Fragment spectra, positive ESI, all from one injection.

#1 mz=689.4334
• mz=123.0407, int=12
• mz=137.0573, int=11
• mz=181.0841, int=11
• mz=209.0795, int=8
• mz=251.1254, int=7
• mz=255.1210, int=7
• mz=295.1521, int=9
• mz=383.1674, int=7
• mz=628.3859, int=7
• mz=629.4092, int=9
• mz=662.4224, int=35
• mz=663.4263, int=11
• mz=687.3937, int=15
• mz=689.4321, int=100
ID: Precursor loses HCN to 662.4224, C2H4O2 to 629.4092. No confident formula. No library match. Retention 6.3 min.

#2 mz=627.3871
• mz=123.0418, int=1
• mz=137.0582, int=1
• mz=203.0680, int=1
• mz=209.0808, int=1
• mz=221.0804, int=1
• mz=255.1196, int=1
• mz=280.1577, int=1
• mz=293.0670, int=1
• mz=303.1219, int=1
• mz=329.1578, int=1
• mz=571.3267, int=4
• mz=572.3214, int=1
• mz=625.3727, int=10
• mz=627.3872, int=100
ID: Best ion formula, uncertain: C35H56NaO8+. A better scan would help confirm this. Retention 6.6 min.

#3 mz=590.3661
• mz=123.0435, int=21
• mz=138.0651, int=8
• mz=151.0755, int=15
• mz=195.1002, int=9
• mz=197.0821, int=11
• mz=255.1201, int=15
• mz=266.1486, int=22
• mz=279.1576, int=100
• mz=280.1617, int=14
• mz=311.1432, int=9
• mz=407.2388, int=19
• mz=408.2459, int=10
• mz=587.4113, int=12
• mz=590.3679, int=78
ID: Candidate ion formulas, none certain: C31H53NNaO8+, score 0.12. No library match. Retention 6.3 min.

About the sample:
Acquired on: impact HD
This injection: run type: blank
Data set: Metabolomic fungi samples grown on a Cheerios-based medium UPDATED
Keywords: Metabolomic, fungi, Microbes, Cheerios
